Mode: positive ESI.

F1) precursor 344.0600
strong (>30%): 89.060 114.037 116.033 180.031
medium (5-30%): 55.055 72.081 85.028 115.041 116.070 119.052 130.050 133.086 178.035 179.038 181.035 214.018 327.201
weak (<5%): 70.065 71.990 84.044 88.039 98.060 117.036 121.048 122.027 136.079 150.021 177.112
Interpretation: Tentative composition C12H19NNaO5S2+. This ion alone may not settle the call. Elutes at 2.2 min.
Peak assignments: 178.035 C6H12NOS2+; 177.112 C8H17O4+; 133.086 C6H13O3+; 130.050 C5H8NO3+; 119.052 C5H11OS+; 116.070 C5H10NO2+; 114.037 C5H8NS+; 98.060 C5H8NO+; 89.060 C4H9O2+; 85.028 C4H5O2+; 72.081 C4H10N+; 71.990 C2H2NS+; 55.055 C4H7+

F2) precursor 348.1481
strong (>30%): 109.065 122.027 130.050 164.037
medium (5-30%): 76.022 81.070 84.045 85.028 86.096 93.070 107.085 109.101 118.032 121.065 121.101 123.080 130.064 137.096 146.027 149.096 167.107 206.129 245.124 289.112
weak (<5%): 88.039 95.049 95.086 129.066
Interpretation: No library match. Formula candidates: C15H26NO6S+ (score 0.48, explains 97%). Low-mass fragments fit 149.096 C10H13O+, 137.096 C9H13O+, 130.064 C9H8N+, 130.050 C5H8NO3+, 123.080 C8H11O+, 121.101 C9H13+, 121.065 C8H9O+, 109.101 C8H13+, 109.065 C7H9O+, 107.085 C8H11+, 93.070 C7H9+, 86.096 C5H12N+, 85.028 C4H5O2+, 84.045 C4H6NO+, 81.070 C6H9+. Elutes at 2.2 min.

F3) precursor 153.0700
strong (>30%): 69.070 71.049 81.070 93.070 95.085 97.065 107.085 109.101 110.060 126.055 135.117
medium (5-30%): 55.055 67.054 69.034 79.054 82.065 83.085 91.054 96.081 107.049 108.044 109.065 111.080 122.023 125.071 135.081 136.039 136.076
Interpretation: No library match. Formula: undetermined. Elutes at 2.4 min.

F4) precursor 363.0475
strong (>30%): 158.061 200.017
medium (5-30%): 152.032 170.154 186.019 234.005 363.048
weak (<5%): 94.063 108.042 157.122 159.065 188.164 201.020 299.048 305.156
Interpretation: Likely Thujan-3-ol, CC(=O)NC(CSC(S)=NCCCC[S+](C)[O-])C(=O)O (C11H20N2O4S3, [M+Na]+). Elutes at 2.2 min.
Peak assignments: 363.048 precursor; 299.048 C10H16N2NaO3S2+ (CH4OS lost); 234.005 C6H13NNaOS3+; 200.017 C6H11NNaOS2+; 170.154 C10H20NO+; 152.032 C5H7NNaO3+
Structure candidates for C11H20N2O4S3 [M+Na]+, most likely first: 0.74 Thujan-3-ol, CC(=O)NC(CSC(S)=NCCCC[S+](C)[O-])C(=O)O; 0.26 not listed

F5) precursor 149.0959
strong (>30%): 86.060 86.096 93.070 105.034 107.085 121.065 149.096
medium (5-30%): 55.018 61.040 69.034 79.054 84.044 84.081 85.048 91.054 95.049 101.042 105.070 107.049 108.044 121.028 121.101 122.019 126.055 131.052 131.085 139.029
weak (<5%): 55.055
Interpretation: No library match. Formula: undetermined. Precursor loses H2O to 131.085, CO to 121.101, C2H4 to 121.065, C2H2O to 107.085. Low-mass fragments fit 131.085 C10H11+, 121.101 C9H13+, 121.065 C8H9O+, 107.085 C8H11+, 107.049 C7H7O+, 105.070 C8H9+, 95.049 C6H7O+, 93.070 C7H9+, 91.054 C7H7+, 86.096 C5H12N+, 79.054 C6H7+, 69.034 C4H5O+, 55.055 C4H7+, 55.018 C3H3O+. Commonly read as 91.054 (benzyl or tropylium), 86.096 (leucine or isoleucine immonium), though other structures fit. Elutes at 2.2 min.

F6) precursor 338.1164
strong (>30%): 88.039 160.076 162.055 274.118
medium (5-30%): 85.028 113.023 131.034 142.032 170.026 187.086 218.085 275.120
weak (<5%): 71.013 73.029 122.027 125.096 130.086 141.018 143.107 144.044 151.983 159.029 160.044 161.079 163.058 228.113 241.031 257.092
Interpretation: Tentative composition C15H20N3O4S+. Elutes at 2.2 min.
Peak assignments: 274.118 C14H16N3O3+ (CH4OS lost); 228.113 C13H14N3O+; 218.085 C9H16NO3S+; 187.086 C11H11N2O+; 170.026 C7H8NO2S+; 162.055 C9H8NO2+; 160.076 C10H10NO+; 143.107 C8H15O2+; 142.032 C6H8NOS+; 131.034 C5H7O4+; 113.023 C5H5O3+; 88.039 C3H6NO2+; 85.028 C4H5O2+; 73.029 C3H5O2+

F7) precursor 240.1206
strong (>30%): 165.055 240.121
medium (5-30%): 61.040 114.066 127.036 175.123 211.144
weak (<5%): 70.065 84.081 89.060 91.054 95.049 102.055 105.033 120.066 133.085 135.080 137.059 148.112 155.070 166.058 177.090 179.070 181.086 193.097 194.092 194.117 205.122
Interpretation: Tentative composition C10H19NNaO4+. This ion alone may not settle the call. Elutes at 2.3 min.

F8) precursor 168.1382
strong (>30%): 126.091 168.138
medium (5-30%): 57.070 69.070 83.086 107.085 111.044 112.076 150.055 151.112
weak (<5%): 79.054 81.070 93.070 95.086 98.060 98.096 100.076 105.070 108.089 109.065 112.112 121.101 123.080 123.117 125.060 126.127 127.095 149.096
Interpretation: Ion C10H18NO+, likely [M+H]+ of C10H17NO; structure open. Elutes at 2.3 min.
Peak assignments: 168.138 precursor; 151.112 C10H15O+ (NH3 lost); 126.127 C8H16N+ (C2H2O lost); 126.091 C7H12NO+ (C3H6 lost); 123.080 C8H11O+ (C2H7N lost); 121.101 C9H13+ (CH5NO lost); 112.076 C6H10NO+ (C4H8 lost); 109.065 C7H9O+ (C3H9N lost); 107.085 C8H11+ (C2H7NO lost); 98.096 C6H12N+ (C4H6O lost); 98.060 C5H8NO+ (C5H10 lost); 93.070 C7H9+ (C3H9NO lost); 83.086 C6H11+ (C4H7NO lost); 81.070 C6H9+ (C4H9NO lost); 79.054 C6H7+ (C4H11NO lost); 69.070 C5H9+ (C5H9NO lost); 57.070 C4H9+

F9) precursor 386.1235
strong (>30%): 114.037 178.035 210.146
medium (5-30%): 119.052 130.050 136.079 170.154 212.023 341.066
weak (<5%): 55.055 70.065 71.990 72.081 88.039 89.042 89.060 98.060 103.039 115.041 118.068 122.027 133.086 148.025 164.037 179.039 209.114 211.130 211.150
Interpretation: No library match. Formula candidates: C15H25NNaO7S+ (score 0.14, explains 94%). Low-mass fragments fit 170.154 C10H20NO+, 130.050 C5H8NO3+. Elutes at 2.2 min.

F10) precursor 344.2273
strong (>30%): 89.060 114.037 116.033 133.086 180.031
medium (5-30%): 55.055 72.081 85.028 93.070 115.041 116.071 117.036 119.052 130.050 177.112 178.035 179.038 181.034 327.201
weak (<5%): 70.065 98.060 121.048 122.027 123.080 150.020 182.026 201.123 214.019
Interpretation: heptaethylene glycol, OCCOCCOCCOCCOCCOCCOCCO; C14H30O8, [M+NH4]+. No standard was run. Elutes at 2.2 min.

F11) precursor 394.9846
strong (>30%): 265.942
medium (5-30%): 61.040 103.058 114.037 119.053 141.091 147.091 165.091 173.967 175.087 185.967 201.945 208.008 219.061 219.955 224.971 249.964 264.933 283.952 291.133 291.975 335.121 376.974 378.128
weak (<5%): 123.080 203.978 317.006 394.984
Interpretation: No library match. Formula: undetermined. Precursor loses C5H7NO3 to 265.942. Low-mass fragments fit 147.091 C9H11N2+, 141.091 C8H13O2+. Elutes at 2.2 min.

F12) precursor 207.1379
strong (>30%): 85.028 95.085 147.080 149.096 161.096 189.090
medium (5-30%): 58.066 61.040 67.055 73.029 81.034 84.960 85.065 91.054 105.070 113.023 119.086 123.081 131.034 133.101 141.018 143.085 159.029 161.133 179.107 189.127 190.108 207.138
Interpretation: Composition C13H19O2+; not identified further. This scan alone may not settle the call. Elutes at 2.3 min.
Peak assignments: 207.138 precursor; 189.127 C13H17O+ (H2O lost); 179.107 C11H15O2+ (C2H4 lost); 161.133 C12H17+ (CH2O2 lost); 161.096 C11H13O+ (C2H6O lost); 149.096 C10H13O+ (C3H6O lost); 147.080 C10H11O+ (C3H8O lost); 143.085 C11H11+ (C2H8O2 lost); 133.101 C10H13+ (C3H6O2 lost); 123.081 C8H11O+ (C5H8O lost); 119.086 C9H11+ (C4H8O2 lost); 105.070 C8H9+; 95.085 C7H11+; 91.054 C7H7+; 85.065 C5H9O+; 85.028 C4H5O2+; 81.034 C5H5O+; 73.029 C3H5O2+; 67.055 C5H7+

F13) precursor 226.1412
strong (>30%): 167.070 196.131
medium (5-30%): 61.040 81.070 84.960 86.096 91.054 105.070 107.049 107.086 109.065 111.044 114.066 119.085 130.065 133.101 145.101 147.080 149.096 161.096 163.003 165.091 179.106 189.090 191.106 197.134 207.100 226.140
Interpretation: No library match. Formula: undetermined. Precursor loses CH2O to 196.131. Low-mass fragments fit 86.096 C5H12N+. Elutes at 2.4 min.

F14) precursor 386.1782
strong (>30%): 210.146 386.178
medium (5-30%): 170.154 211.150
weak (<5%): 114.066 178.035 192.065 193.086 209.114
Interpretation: Tentative composition C16H29NNaO8+. Elutes at 2.3 min.
Peak assignments: 386.178 precursor; 210.146 C10H21NNaO2+; 170.154 C10H20NO+

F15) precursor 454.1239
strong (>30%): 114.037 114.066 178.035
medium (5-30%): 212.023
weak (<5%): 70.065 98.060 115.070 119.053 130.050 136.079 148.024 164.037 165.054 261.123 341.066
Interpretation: Tentative composition C19H26ClNNaO8+. This ion alone may not settle the call. Elutes at 2.1 min.

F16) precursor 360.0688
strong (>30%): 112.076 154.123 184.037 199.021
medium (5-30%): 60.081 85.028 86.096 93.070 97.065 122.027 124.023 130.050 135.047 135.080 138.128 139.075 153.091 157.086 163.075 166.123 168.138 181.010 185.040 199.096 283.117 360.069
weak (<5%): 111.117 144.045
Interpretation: Tentative composition C15H15NNaO8+. Elutes at 2.4 min.
Peak assignments: 360.069 precursor; 199.021 C6H8NaO6+; 184.037 C9H7NNaO2+; 181.010 C6H6NaO5+; 163.075 C10H11O2+; 153.091 C9H13O2+; 144.045 C9H6NO+; 139.075 C8H11O2+; 135.080 C9H11O+; 130.050 C5H8NO3+; 112.076 C6H10NO+; 97.065 C6H9O+; 93.070 C7H9+; 85.028 C4H5O2+; 60.081 C3H10N+

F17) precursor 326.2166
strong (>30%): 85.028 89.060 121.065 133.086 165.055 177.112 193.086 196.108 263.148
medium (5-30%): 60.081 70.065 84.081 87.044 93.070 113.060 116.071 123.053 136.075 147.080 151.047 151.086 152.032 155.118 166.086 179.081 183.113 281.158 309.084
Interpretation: Tentative composition C14H32NO7+. This ion alone may not settle the call. Elutes at 2.2 min.
Peak assignments: 263.148 C12H23O6+ (C2H9NO lost); 177.112 C8H17O4+; 166.086 C9H12NO2+; 165.055 C9H9O3+; 147.080 C10H11O+; 136.075 C8H10NO+; 133.086 C6H13O3+; 121.065 C8H9O+; 116.071 C5H10NO2+; 113.060 C6H9O2+; 93.070 C7H9+; 89.060 C4H9O2+; 87.044 C4H7O2+; 85.028 C4H5O2+; 84.081 C5H10N+; 70.065 C4H8N+; 60.081 C3H10N+

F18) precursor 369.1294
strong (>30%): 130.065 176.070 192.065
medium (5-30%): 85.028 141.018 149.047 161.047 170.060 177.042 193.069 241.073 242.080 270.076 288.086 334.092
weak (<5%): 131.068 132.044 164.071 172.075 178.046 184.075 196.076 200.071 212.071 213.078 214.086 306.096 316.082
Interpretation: Ion C16H21N2O8+, likely [M+NH4]+ of C16H17NO8; structure open. Elutes at 2.4 min.
Peak assignments: 334.092 C16H16NO7+ (H2O + NH3 lost); 288.086 C15H14NO5+ (CH7NO3 lost); 270.076 C15H12NO4+ (CH9NO4 lost); 242.080 C14H12NO3+; 192.065 C10H10NO3+; 177.042 C9H7NO3+•; 176.070 C10H10NO2+; 170.060 C11H8NO+; 149.047 C8H7NO2+•; 141.018 C6H5O4+; 130.065 C9H8N+; 85.028 C4H5O2+
Structure candidates for C16H17NO8 [M+NH4]+, most likely first: 0.11 O=C(O)Cc1cn(C2OC(C(=O)O)C(O)C(O)C2O)c2ccccc12 (in silico); 0.89 not listed

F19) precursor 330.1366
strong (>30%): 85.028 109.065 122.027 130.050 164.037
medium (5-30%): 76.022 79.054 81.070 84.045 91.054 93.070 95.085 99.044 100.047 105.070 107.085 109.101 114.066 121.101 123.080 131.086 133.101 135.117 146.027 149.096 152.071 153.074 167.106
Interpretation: Ion C15H24NO5S+, likely [M+H]+ of C15H23NO5S; structure open. Elutes at 2.2 min.
Peak assignments: 167.106 C10H15O2+; 164.037 C5H10NO3S+; 152.071 C8H10NO2+; 149.096 C10H13O+; 146.027 C5H8NO2S+; 135.117 C10H15+; 133.101 C10H13+; 131.086 C10H11+; 130.050 C5H8NO3+; 123.080 C8H11O+; 122.027 C3H8NO2S+; 121.101 C9H13+; 109.101 C8H13+; 109.065 C7H9O+; 107.085 C8H11+; 105.070 C8H9+; 99.044 C5H7O2+; 95.085 C7H11+; 93.070 C7H9+; 91.054 C7H7+; 85.028 C4H5O2+; 84.045 C4H6NO+; 81.070 C6H9+; 79.054 C6H7+; 76.022 C2H6NS+

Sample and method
Organism: Homo sapiens
Acquired on: Q Exactive
Preparation in this study: Urine analyzed by C18 reversed-phase UHPLC on a Q Exactive mass spectrometer in positive ionization mode.
Study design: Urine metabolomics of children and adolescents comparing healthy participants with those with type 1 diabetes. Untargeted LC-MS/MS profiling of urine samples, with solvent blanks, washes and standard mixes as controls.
Method: C18 RP-UHPLC positive mode, Q Exactive
Material: urine
Clinical group: type 1 diabetes
Dataset: SEED Grants - - Urine
